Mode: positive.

add_spectrum(Id="S1", Precursor=272.2581, data=[(76.0995, 4), (85.0983, 3), (106.0888, 3), (135.1143, 3), (137.1201, 3), (143.8723, 4), (164.0242, 5), (212.2371, 15, "C14H30N+"), (225.2185, 3), (230.2475, 100, "C14H32NO+"), (231.2470, 9), (254.2446, 14), (262.8827, 4), (272.2581, 74, "C16H34NO2+ (precursor)")])
ID: Ion formula C16H34NO2+; adduct and structure open. A better scan would help confirm this. (p = 0.95). It comes off at 6.0 min.

add_spectrum(Id="S2", Precursor=692.3853, data=[(89.0595, 54, "C4H9O2+"), (133.0862, 62), (155.0968, 36), (173.1328, 46, "C13H17+"), (177.1119, 56), (255.2116, 82, "C19H27+"), (315.2336, 39), (555.3161, 44, "C29H47O10+"), (615.3369, 100, "C31H51O12+"), (616.3416, 39), (637.3221, 55), (689.4468, 44), (690.4482, 39), (692.3906, 44, "C33H58NO14+ (precursor)")])
ID: Ion formula probably C33H58NO14+. A better scan would help confirm this. (p = 0.82). It comes off at 6.1 min.

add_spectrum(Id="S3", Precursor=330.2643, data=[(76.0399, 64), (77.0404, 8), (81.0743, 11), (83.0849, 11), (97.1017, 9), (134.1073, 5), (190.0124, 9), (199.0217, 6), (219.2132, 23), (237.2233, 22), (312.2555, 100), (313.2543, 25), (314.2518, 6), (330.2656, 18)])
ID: Ion formula C18H36NO4+; adduct and structure open. A better scan would help confirm this. It comes off at 6.0 min.

add_spectrum(Id="S4", Precursor=434.2740, data=[(93.0677, 7), (107.0863, 6, "C8H11+"), (121.1023, 8), (135.1174, 12, "C10H15+"), (139.1080, 4), (177.1638, 100, "C13H21+"), (178.1668, 12), (195.1722, 6), (217.1950, 5, "C16H25+"), (237.1843, 9, "C15H25O2+"), (295.2303, 6), (297.2009, 10), (357.2272, 61, "C19H33O6+"), (415.3225, 7)])
ID: Ion formula probably C21H40NO8+. A better scan would help confirm this. (p = 0.82). It comes off at 5.9 min.

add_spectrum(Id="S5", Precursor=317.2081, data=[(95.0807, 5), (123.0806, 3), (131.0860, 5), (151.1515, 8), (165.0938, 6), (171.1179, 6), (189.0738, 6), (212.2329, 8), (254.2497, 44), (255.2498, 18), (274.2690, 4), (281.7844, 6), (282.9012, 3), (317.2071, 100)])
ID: Ion formula C18H30NaO3+; adduct and structure open. Another ion of the same compound would help confirm this. It comes off at 6.0 min.

add_spectrum(Id="S6", Precursor=697.3398, data=[(89.0592, 4, "C4H9O2+"), (101.0590, 5, "C5H9O2+"), (133.0851, 7), (147.1153, 4), (177.1137, 5), (457.2609, 5, "C20H41O11+"), (517.2766, 4, "C27H42NaO8+"), (575.3206, 5), (577.2961, 9), (635.3397, 7, "C32H52NaO11+"), (637.3220, 15), (638.3239, 6), (695.3623, 47), (697.3423, 100, "C33H54NaO14+ (precursor)")])
ID: Ion formula probably C33H54NaO14+. A better scan would help confirm this. (p = 0.81). It comes off at 6.0 min.

add_spectrum(Id="S7", Precursor=841.3832, data=[(279.2151, 7), (280.2171, 7), (339.2325, 7), (541.2751, 6), (601.3014, 6), (659.3300, 4), (661.3177, 5), (719.3625, 4), (721.3445, 7), (779.3845, 7, "C40H52N8NaO7+"), (781.3594, 26, "C39H50N8NaO8+"), (782.3651, 8), (839.4060, 30), (841.3849, 100, "C41H54N8NaO10+ (precursor)")])
ID: Ion formula probably C41H54N8NaO10+. A better scan would help confirm this. (p = 0.79). It comes off at 6.0 min.

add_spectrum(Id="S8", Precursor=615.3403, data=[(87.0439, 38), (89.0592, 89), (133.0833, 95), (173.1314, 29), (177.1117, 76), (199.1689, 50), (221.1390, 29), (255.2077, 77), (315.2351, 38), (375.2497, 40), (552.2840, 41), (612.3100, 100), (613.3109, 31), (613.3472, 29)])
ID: Ion formula probably C31H51O12+. A better scan would help confirm this. It comes off at 6.1 min.

add_spectrum(Id="S9", Precursor=440.3584, data=[(85.1005, 8, "C6H13+"), (89.0601, 27, "C4H9O2+"), (107.0853, 5, "C8H11+"), (133.0867, 16), (177.1130, 12), (177.1645, 13, "C13H21+"), (203.1761, 5), (273.2439, 5), (283.1736, 36, "C12H27O7+"), (284.1775, 6), (379.2081, 18), (423.3319, 100, "C22H47O7+"), (424.3345, 22), (440.3560, 20, "C22H50NO7+ (precursor)")])
ID: [M+NH4]+ of C22H46O7; a weak lead is CCCCCCCCCCOCCOCCOCCOCCOCCOCCO or something close to it. (p = 0.61). It comes off at 5.9 min.
Candidates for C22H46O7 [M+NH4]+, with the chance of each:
CCCCCCCCCCOCCOCCOCCOCCOCCOCCO 61%
CC(C)CCCCCCCOCCOCCOCCOCCOCCOCCO 5%
CCCCCC(CCC)COCCOCCOCCOCCOCCOCCO 3%
none of these 31%

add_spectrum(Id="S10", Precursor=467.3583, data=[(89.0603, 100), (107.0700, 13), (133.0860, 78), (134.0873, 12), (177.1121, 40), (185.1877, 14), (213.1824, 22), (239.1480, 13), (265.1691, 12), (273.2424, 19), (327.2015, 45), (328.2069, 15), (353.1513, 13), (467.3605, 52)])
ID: Small ions: 107.0700 C4H11O3+, 89.0603 C4H9O2+. Possible markers: 89.0603 (polyethylene glycol unit). Tentative formulas, best first: C24H51O8+ (60% of fragment height). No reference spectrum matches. It comes off at 5.9 min.

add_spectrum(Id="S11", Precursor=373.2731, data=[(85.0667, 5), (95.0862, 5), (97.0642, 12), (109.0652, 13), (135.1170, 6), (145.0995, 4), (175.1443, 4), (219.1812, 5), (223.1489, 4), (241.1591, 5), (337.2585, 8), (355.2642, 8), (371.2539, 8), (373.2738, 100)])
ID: Ion formula C24H37O3+; adduct and structure open. It comes off at 5.9 min.

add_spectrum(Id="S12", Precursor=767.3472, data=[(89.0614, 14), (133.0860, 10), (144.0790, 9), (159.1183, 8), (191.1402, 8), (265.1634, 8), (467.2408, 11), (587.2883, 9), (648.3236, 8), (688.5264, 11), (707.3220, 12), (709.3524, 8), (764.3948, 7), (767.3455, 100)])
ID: Ion formula probably C36H56NaO16+. A better scan would help confirm this. It comes off at 5.8 min.

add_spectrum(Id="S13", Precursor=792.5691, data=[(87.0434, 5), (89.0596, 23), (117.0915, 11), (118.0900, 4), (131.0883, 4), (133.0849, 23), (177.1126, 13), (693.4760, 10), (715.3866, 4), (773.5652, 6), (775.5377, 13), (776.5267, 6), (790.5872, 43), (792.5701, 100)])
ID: Losses from the precursor: NH3 to 775.5377. Small ions: 117.0915 C6H13O2+, 89.0596 C4H9O2+, 87.0434 C4H7O2+. Possible markers: 89.0596 (polyethylene glycol unit). No formula scored well. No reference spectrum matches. It comes off at 5.8 min.

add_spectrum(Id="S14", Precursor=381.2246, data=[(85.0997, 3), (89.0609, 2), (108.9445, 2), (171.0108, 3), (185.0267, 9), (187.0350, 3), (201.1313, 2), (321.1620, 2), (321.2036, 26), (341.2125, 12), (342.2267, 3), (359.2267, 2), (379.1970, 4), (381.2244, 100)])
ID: Ion formula probably C19H34NaO6+. It comes off at 6.1 min.

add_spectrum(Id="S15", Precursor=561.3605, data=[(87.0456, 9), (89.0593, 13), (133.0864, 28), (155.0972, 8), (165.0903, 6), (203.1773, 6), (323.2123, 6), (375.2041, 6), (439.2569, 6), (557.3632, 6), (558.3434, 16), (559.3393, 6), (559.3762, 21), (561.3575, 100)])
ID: Small ions: 89.0593 C4H9O2+. Possible markers: 89.0593 (polyethylene glycol unit). No formula scored well. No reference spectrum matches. It comes off at 5.9 min.

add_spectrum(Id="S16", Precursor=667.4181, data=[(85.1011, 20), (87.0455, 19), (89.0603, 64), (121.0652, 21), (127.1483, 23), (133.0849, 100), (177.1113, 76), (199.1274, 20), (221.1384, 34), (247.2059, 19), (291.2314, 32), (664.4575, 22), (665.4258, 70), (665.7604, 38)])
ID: Small ions: 127.1483 C9H19+, 121.0652 C8H9O+, 89.0603 C4H9O2+, 85.1011 C6H13+. Possible markers: 89.0603 (polyethylene glycol unit). No formula scored well. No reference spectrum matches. It comes off at 6.1 min.

add_spectrum(Id="S17", Precursor=616.4630, data=[(85.1013, 8, "C6H13+"), (89.0595, 34, "C4H9O2+"), (133.0858, 26), (141.1636, 4, "C10H21+"), (177.1112, 9), (221.1376, 4, "C10H21O5+"), (287.9518, 4), (301.2163, 5, "C20H29O2+"), (393.9774, 4), (459.2722, 6), (540.0104, 5), (599.4343, 22, "C30H63O11+"), (600.4379, 5), (616.4631, 100, "C30H66NO11+ (precursor)")])
ID: [M+NH4]+ of C30H62O11; a weak lead is CCCCCCCCCCOCCOCCOCCOCCOCCOCCOCCOCCOCCOCCO or something close to it. Class: Organooxygen compounds. (p = 0.50). It comes off at 5.9 min.
Candidates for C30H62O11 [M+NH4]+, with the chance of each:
CCCCCCCCCCOCCOCCOCCOCCOCCOCCOCCOCCOCCOCCO 50%
none of these 50%

add_spectrum(Id="S18", Precursor=660.4897, data=[(85.1030, 4), (89.0598, 20, "C4H9O2+"), (90.0630, 2), (133.0854, 22), (141.1627, 5, "C10H21+"), (177.1121, 11), (221.1400, 3, "C13H19NO2+•"), (459.2807, 3, "C20H43O11+"), (503.3046, 5, "C22H47O12+"), (561.3951, 6, "C30H57O9+"), (562.4011, 2), (643.4629, 19, "C32H67O12+"), (644.4667, 7), (660.4881, 100, "C32H70NO12+ (precursor)")])
ID: [M+NH4]+ of C32H66O12; a weak lead is CCCCCCCCCCOCCOCCOCCOCCOCCOCCOCCOCCOCCOCCOCCO or something close to it. (p = 0.51). It comes off at 5.9 min.
Candidates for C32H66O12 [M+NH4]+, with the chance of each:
CCCCCCCCCCOCCOCCOCCOCCOCCOCCOCCOCCOCCOCCOCCO 44%
none of these 56%

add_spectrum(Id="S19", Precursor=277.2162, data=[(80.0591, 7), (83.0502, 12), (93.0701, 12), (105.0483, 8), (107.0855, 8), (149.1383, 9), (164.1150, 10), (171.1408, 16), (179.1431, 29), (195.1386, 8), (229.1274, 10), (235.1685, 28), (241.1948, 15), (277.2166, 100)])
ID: Ion formula probably C18H29O2+. It comes off at 6.0 min.

add_spectrum(Id="S20", Precursor=291.2532, data=[(85.1016, 19, "C6H13+"), (86.1065, 5), (87.0455, 3), (89.0597, 55), (90.0517, 3), (99.1167, 9, "C7H15+"), (115.0524, 3), (133.0844, 21), (134.0884, 4), (139.0526, 4), (151.0959, 100, "C6H15O4+"), (152.1012, 5), (170.0720, 3), (229.2177, 3)])
ID: Likely formula C16H34O4 ([M+H]+, ion C16H35O4+). A better scan would help confirm this. (p = 0.87). It comes off at 5.8 min.
Candidates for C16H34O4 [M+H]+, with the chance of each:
2-[2-(2-decoxyethoxy)ethoxy]ethanol, CCCCCCCCCCOCCOCCOCCO 24%
none of these 76%

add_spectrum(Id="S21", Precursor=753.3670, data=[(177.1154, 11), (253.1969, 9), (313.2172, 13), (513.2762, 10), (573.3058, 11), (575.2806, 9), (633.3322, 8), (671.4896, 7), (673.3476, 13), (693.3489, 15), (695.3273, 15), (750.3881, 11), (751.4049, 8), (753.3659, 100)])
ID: Ion formula probably C36H58NaO15+. A better scan would help confirm this. It comes off at 5.8 min.

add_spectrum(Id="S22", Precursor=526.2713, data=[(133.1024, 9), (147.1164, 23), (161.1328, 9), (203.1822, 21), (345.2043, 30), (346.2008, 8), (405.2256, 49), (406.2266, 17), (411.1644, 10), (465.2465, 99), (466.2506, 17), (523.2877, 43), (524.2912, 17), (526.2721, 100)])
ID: Small ions: 161.1328 C12H17+, 147.1164 C11H15+. No formula scored well. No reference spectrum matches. It comes off at 5.8 min.

add_spectrum(Id="S23", Precursor=484.3842, data=[(85.1016, 7, "C6H13+"), (89.0596, 42, "C4H9O2+"), (133.0857, 37), (134.0898, 6), (177.1122, 16), (221.1354, 5), (229.2202, 7), (273.2409, 7), (309.1905, 3), (327.2013, 34, "C14H31O8+"), (328.2098, 5), (467.3570, 100, "C24H51O8+"), (468.3586, 25), (484.3848, 59, "C24H54NO8+ (precursor)")])
ID: [M+NH4]+ of C24H50O8; a weak lead is CCCCCCCCCCOCCOCCOCCOCCOCCOCCOCCO or something close to it. (p = 0.59). It comes off at 5.9 min.
Candidates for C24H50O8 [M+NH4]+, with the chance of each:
CCCCCCCCCCOCCOCCOCCOCCOCCOCCOCCO 59%
CC(C)CCCCCCCOCCOCCOCCOCCOCCOCCOCCO 6%
none of these 35%

add_spectrum(Id="S24", Precursor=271.1907, data=[(81.0703, 11, "C6H9+"), (95.0854, 63, "C7H11+"), (109.1013, 48, "C8H13+"), (113.0962, 11, "C7H13O+"), (128.0632, 11), (135.1168, 21, "C10H15+"), (144.0672, 8), (151.1479, 100, "C11H19+"), (152.1492, 17), (189.1021, 7), (202.7832, 8), (229.1810, 8), (257.2667, 8), (269.2058, 10)])
ID: Ion formula C15H27O4+; adduct and structure open. A better scan would help confirm this. (p = 0.94). It comes off at 5.8 min.
Candidates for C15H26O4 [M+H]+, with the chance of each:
methyl 2-acetyloxy-1-hexylcyclopentane-1-carboxylate, CCCCCCC1(C(=O)OC)CCCC1OC(C)=O 10%
CC(=O)OCCC1C(C)(C)CCCC1(C)OC(C)=O 6%
COC(=O)CCC1(C)C(C(=O)OC)CCC(C)C1C 4%
none of these 80%

add_spectrum(Id="S25", Precursor=611.3038, data=[(89.0597, 4, "C4H9O2+"), (173.1332, 2, "C13H17+"), (177.1128, 3), (371.2181, 5, "C21H32NaO4+"), (431.2378, 8, "C23H36NaO6+"), (432.2405, 2), (489.2839, 2), (491.2635, 7), (492.2664, 2), (549.2944, 4), (551.2820, 15, "C27H44NaO10+"), (552.2892, 4), (609.3263, 27), (611.3049, 100, "C29H48NaO12+ (precursor)")])
ID: Ion formula probably C29H48NaO12+. A better scan would help confirm this. (p = 0.81). It comes off at 5.9 min.

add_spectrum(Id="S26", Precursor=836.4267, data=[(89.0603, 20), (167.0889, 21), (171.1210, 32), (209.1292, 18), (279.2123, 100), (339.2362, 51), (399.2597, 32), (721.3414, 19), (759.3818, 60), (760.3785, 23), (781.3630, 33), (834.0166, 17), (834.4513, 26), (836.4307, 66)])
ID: Ion formula probably C39H66NO18+. Another ion of the same compound would help confirm this. It comes off at 6.0 min.

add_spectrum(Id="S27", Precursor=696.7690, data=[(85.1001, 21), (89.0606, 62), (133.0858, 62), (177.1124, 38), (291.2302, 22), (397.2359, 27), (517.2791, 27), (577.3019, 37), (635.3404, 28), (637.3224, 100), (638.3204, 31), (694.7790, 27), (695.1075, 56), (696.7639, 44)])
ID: Small ions: 85.1001 C6H13+. No formula scored well. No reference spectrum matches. It comes off at 6.1 min.

add_spectrum(Id="S28", Precursor=606.3489, data=[(89.0603, 27, "C4H9O2+"), (133.0860, 25), (147.1176, 35, "C11H15+"), (229.1975, 67), (287.2376, 27, "C20H31O+"), (289.2158, 39, "C19H29O2+"), (409.2587, 35, "C23H37O6+"), (469.2797, 33, "C25H41O8+"), (527.3173, 38, "C28H47O9+"), (529.3024, 100, "C27H45O10+"), (549.3031, 30), (603.4066, 79), (604.4130, 28), (606.3517, 33, "C29H52NO12+ (precursor)")])
ID: Ion formula probably C29H52NO12+. A better scan would help confirm this. (p = 0.79). It comes off at 5.9 min.

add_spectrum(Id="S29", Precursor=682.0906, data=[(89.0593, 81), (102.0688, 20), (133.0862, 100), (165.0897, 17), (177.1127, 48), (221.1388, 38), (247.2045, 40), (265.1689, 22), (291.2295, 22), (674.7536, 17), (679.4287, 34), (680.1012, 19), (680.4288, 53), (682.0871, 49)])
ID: Small ions: 89.0593 C4H9O2+. Possible markers: 89.0593 (polyethylene glycol unit). No formula scored well. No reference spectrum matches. It comes off at 6.1 min.

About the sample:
Organism or sample type: Homo sapiens
Acquired on: maXis
Study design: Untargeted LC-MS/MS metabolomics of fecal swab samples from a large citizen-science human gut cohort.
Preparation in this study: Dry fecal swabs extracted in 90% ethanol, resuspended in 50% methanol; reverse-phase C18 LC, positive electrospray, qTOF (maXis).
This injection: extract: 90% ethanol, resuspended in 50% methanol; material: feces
Dataset: AmericanGut3K dataset
Keywords: Fecal
